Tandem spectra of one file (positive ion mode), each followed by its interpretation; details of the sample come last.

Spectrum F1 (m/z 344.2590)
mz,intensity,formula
70.0655,1,
77.0400,1,
89.0602,1,
95.0855,2,
97.0650,3,
99.0032,1,
99.0444,2,
99.0805,2,
105.0337,5,C7H5O+
106.0374,2,
109.1020,1,
121.1011,2,
123.0805,4,
163.0756,5,C10H11O2+
164.0790,5,
186.1272,1,
215.1070,100,C14H15O2+
216.1107,11,
257.1540,57,C17H21O2+
258.1576,6,
318.0338,2,
Which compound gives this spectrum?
Best ion formula, uncertain: C22H34NO2+. Confidence 0.81. It comes off at 329 s.

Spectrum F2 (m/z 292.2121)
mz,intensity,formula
55.0184,100,C3H3O+
56.0219,2,
57.0704,2,
59.0497,2,
73.0288,43,C3H5O2+
81.0701,2,
95.0857,3,
97.0649,6,C6H9O+
99.0443,4,
99.0815,2,
101.0601,4,
109.0650,4,C7H9O+
111.0438,2,
111.0808,3,
115.0752,4,C6H11O2+
123.0807,6,C8H11O+
127.0394,51,C6H7O3+
129.0912,5,C7H13O2+
131.0709,4,C6H11O3+
169.0862,6,
170.0901,2,
179.0237,2,
201.1127,5,
224.0691,2,
What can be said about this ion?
C14H30NO5+; most likely C14H26O5 as [M+NH4]+. No structure assigned. Confidence 0.75. It comes off at 334 s.

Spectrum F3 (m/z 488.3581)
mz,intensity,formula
57.0704,42,C4H9+ from *C(C)(C)C
87.0443,8,C4H7O2+
89.0599,100,
121.0651,49,C8H9O+
123.0807,6,C8H11O+
133.0862,67,
147.0808,9,C10H11O+
165.0915,44,C10H13O2+
177.1126,9,
177.1274,4,
177.8732,4,
199.0964,4,C10H15O4+
209.1185,9,C12H17O3+
233.1910,24,C16H25O+ from *CCOc1ccc(C(C)(C)CC(C)(C)C)cc1
277.2171,30,
278.2182,5,
287.2556,4,
435.4997,4,
What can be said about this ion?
Likely CC(C)(C)CC(C)(C)c1ccc(OCCOCCOCCOCCOCCOCCO)cc1 (C26H46O7, [M+NH4]+). Likely class: Benzene and substituted derivatives. Confidence 0.77. It comes off at 355 s.
Structure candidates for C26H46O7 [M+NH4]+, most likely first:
77% CC(C)(C)CC(C)(C)c1ccc(OCCOCCOCCOCCOCCOCCO)cc1
23% other

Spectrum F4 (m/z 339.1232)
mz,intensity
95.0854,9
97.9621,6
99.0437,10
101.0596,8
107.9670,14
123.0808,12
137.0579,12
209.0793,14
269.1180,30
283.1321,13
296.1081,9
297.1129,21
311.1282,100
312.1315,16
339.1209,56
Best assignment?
Precursor loses CO to 311.1282, C2H2O to 297.1129. Tentative formulas, best first: C20H19O5+ 0.89. If C20H19O5+: main product ions: 311.1282 C19H19O4+, 297.1129 C18H17O4+, 269.1180 C17H17O3+, 123.0808 C8H11O+, 101.0596 C5H9O2+, 99.0437 C5H7O2+, 95.0854 C7H11+. It comes off at 363 s.

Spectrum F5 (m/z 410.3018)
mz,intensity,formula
57.0705,5,C4H9+
71.0859,5,C5H11+
85.1015,4,C6H13+
89.0599,19,
97.0650,3,
101.0599,2,
105.0702,2,
122.0967,3,
123.0807,3,
133.0863,8,
149.1329,4,
189.1390,3,
190.1231,3,
191.1548,100,C12H19N2+
192.1582,7,
195.1230,2,
208.1337,4,
217.1336,2,
218.1172,4,
220.1338,2,
235.1445,45,C13H19N2O2+
236.1282,18,C13H18NO3+
236.1487,3,
237.1323,2,
245.1297,2,
263.1396,18,
264.1412,2,
281.1501,3,
Annotation?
C22H40N3O4+; most likely C22H36N2O4 as [M+NH4]+. No structure assigned. Confidence 0.82. It comes off at 368 s.

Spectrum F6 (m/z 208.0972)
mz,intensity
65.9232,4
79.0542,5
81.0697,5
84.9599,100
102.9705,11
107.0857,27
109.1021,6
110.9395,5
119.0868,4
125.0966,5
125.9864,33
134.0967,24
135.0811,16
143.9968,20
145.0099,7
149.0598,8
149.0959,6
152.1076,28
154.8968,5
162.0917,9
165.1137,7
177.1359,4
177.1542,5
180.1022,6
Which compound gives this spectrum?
Best ion formula, uncertain: C11H14NO3+. Much of the strong signal is not assigned to this ion. It comes off at 376 s.

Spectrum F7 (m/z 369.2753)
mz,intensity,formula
57.0705,2,
81.0699,1,
95.0859,3,
99.0439,1,
107.0855,2,
121.1015,5,C9H13+
123.1176,1,
124.0871,2,
134.0969,5,C9H12N+
148.1123,3,
149.0964,6,C10H13O+
166.1230,10,C10H16NO+
167.1070,9,C10H15O2+
176.1075,28,C11H14NO+
194.1182,79,C11H16NO2+
195.1212,4,
204.1026,4,
212.1283,8,C11H18NO3+
222.1128,100,
223.1158,6,
240.1233,17,C12H18NO4+
261.0676,1,
Identity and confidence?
C20H37N2O4+; most likely C20H33NO4 as [M+NH4]+. No structure assigned. Confidence 0.71. It comes off at 389 s.

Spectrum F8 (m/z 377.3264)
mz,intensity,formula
69.0699,2,
87.0444,3,
89.0599,100,
95.0854,2,
97.0650,7,C6H9O+
99.0444,6,C5H7O2+
101.0603,3,
107.0707,5,C4H11O3+
109.0652,3,
113.0608,3,
115.0755,3,
123.0809,4,C8H11O+
125.0962,2,
133.0862,44,
151.0967,7,C6H15O4+
177.1137,4,
181.8988,2,
195.1235,20,C8H19O5+
Which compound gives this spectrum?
Tentatively 2-[2-[2-(2-tridecoxyethoxy)ethoxy]ethoxy]ethanol, CCCCCCCCCCCCCOCCOCCOCCOCCO or a related isomer (C21H44O5, [M+H]+). Likely class: Organooxygen compounds. Confidence 0.51. It comes off at 405 s.
Structure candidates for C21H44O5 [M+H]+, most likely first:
42% 2-[2-[2-(2-tridecoxyethoxy)ethoxy]ethoxy]ethanol, CCCCCCCCCCCCCOCCOCCOCCOCCO
58% other

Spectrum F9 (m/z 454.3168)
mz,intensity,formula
64.0489,3,
67.0540,3,
136.0763,5,C8H10NO+
146.9303,3,
149.0959,16,C10H13O+
151.1120,13,C10H15O+
166.8468,3,
174.9889,3,
176.1074,26,C11H14NO+
178.1230,68,C11H16NO+
179.1264,3,
194.1181,5,C11H16NO2+
204.1027,11,C12H14NO2+
207.0843,5,
209.9241,3,
222.1129,27,C12H16NO3+
224.1279,4,
240.1233,5,C12H18NO4+
248.0918,4,C13H14NO4+
249.0949,9,
250.1077,100,
251.1112,8,
268.1186,10,C13H18NO5+
350.8399,3,
357.6573,3,
377.7399,4,
Best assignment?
Best ion formula, uncertain: C25H44NO6+. Another ion of the same compound would help confirm this. Confidence 0.79. It comes off at 416 s.

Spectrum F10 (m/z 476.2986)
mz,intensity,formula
54.0856,4,
62.0855,4,
66.9556,5,
89.0600,10,
99.0443,6,C5H7O2+
123.0807,10,C8H11O+
133.0870,6,
152.9597,5,
169.0875,5,C10H12NNa+•
420.2371,12,C21H35NNaO6+
447.8912,5,
462.7264,5,
476.2993,100,precursor
What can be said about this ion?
Best ion formula, uncertain: C25H43NNaO6+. A better scan would help confirm this. Confidence 0.79. It comes off at 416 s.

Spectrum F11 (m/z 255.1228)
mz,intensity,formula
57.0704,3,
59.0494,2,
79.0547,16,C6H7+
81.0702,13,C6H9+
89.0597,3,
95.0859,2,
97.0648,9,C6H9O+
109.0651,100,C7H9O+
109.1014,2,
110.0685,4,
111.0443,2,
111.0809,2,
121.1017,3,
123.0807,5,C8H11O+
125.0602,7,C7H9O2+
135.1168,2,
137.0603,4,
137.0966,7,C9H13O+
153.0551,24,C8H9O3+
155.0709,5,C8H11O3+
157.0873,2,
179.1071,4,
181.0499,29,C9H9O4+
191.1078,4,C12H15O2+
213.1039,2,
219.1024,2,
Which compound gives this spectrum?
C13H19O5+; most likely C13H18O5 as [M+H]+. No structure assigned. Confidence 0.80. It comes off at 421 s.

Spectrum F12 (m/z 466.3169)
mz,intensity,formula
51.9221,2,
85.0651,3,
97.0648,5,C6H9O+
99.0438,3,
115.0750,3,
121.0649,8,C8H9O+
123.0799,2,
133.0865,3,
133.1017,9,C10H13+
136.0761,3,
160.1127,17,C11H14N+
162.1280,3,
163.1122,31,C11H15O+
173.0966,6,C12H13O+
188.0931,3,
188.1070,11,C12H14NO+
190.1232,100,C12H16NO+
191.1266,5,
206.1176,3,
234.1133,10,C13H16NO3+
236.1290,6,C13H18NO3+
252.1233,6,C13H18NO4+
262.1079,17,
403.8445,2,
What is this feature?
Best ion formula, uncertain: C26H44NO6+. Another ion of the same compound would help confirm this. Confidence 0.75. It comes off at 426 s.

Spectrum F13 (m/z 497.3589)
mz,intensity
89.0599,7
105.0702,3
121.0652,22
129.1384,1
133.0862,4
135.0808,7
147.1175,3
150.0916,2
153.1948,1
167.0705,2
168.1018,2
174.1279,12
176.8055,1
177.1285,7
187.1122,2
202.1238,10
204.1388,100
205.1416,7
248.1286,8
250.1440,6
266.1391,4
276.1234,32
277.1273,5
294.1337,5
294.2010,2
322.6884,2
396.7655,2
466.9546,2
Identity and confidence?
Low-mass fragments fit 174.1279 C12H16N+, 135.0808 C9H11O+, 121.0652 C8H9O+, 89.0599 C4H9O2+. Tentative formulas, best first: C27H49N2O6+ 0.25. It comes off at 438 s.

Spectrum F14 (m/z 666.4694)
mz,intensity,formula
174.0916,3,
176.1073,7,C11H14NO+
180.1023,3,
203.1548,3,
208.0962,4,
220.0972,6,C12H14NO3+
270.1485,4,
272.1647,4,C17H22NO2+
276.1601,4,
289.1920,4,
297.1599,9,C18H21N2O2+
299.1754,29,C18H23N2O2+
309.2772,2,
315.1712,7,C18H23N2O3+
316.1533,4,
317.1502,21,C17H21N2O4+
317.1857,94,
318.1545,3,
318.1897,8,
343.1659,13,C19H23N2O4+
345.1814,100,C19H25N2O4+
346.1843,10,
361.1758,9,C19H25N2O5+
371.1615,8,
373.2493,17,C22H33N2O3+
389.1715,13,
401.2436,21,
445.2347,3,
Best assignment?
Best ion formula, uncertain: C36H64N3O8+. Confidence 0.63. It comes off at 450 s.

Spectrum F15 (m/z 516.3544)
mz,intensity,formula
87.0443,2,
115.0391,6,C5H7O3+
125.0238,22,C6H5O3+
137.0603,2,
147.0444,2,
149.0601,87,C9H9O2+
150.0638,3,
163.8042,2,
165.0546,2,
167.0340,2,
167.0710,3,
175.0393,4,C10H7O3+
177.0551,18,C10H9O3+
181.0863,3,
193.0497,10,C10H9O4+
195.0655,18,C10H11O4+
211.0605,6,C10H11O5+
221.0448,31,C11H9O5+
239.0553,100,C11H11O6+
240.0587,6,
249.1124,3,
251.1280,14,C14H19O4+
262.0032,2,
277.1082,7,C15H17O5+
282.0362,1,
285.1327,2,
295.1179,12,
351.1794,7,
Best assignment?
C27H50NO8+; most likely C27H46O8 as [M+NH4]+. No structure assigned. A better scan would help confirm this. Confidence 0.77. It comes off at 452 s.

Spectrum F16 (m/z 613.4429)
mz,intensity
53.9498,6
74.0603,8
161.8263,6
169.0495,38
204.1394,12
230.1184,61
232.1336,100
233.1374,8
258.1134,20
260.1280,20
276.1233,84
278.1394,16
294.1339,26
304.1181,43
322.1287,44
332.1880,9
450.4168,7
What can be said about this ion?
Low-mass fragments fit 74.0603 C3H8NO+. Tentative formulas, best first: C33H61N2O8+ 0.44. It comes off at 453 s.

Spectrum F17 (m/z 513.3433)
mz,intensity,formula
57.0701,3,
133.0658,4,C9H9O+
135.0440,4,
135.0809,11,C9H11O+
140.0219,4,
153.0554,17,C8H9O3+
161.0601,25,C10H9O2+
163.0757,62,C10H11O2+
164.0792,3,
179.0703,19,C10H11O3+
181.0500,100,C9H9O4+
181.0855,17,C10H13O3+
182.0531,10,
189.0554,9,C11H9O3+
190.2001,4,
191.0711,10,C11H11O3+
207.0656,47,C11H11O4+
209.0817,42,C11H13O4+
225.0765,27,C11H13O5+
235.0602,31,C12H11O5+
253.0713,18,C12H13O6+
263.1277,12,C15H19O4+
292.2242,4,
368.2463,4,
Which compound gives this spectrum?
C28H49O8+; most likely C28H48O8 as [M+H]+. No structure assigned. Confidence 0.85. It comes off at 459 s.

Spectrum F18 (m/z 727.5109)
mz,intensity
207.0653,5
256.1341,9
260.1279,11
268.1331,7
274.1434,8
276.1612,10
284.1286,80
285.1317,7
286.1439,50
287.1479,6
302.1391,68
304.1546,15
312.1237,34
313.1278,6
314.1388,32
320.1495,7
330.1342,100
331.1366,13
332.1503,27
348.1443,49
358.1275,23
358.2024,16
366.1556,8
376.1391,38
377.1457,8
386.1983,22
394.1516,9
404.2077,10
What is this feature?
Tentative formulas, best first: C39H71N2O10+ 0.48. It comes off at 472 s.

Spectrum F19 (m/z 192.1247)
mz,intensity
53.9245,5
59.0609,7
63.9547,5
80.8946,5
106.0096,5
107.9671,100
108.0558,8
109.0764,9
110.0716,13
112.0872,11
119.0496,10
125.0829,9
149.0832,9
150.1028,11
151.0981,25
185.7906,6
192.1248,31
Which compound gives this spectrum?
The ion is C9H14N5+. Much of the strong signal is not assigned to this ion. It comes off at 494 s.

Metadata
Sample origin: Homo sapiens
Instrument: Q Exactive
Material: tooth crown (enamel and dentin)
Method: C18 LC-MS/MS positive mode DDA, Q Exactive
Treatment: hydrogen peroxide bleaching
Study: phase 3 300 human teeth samples
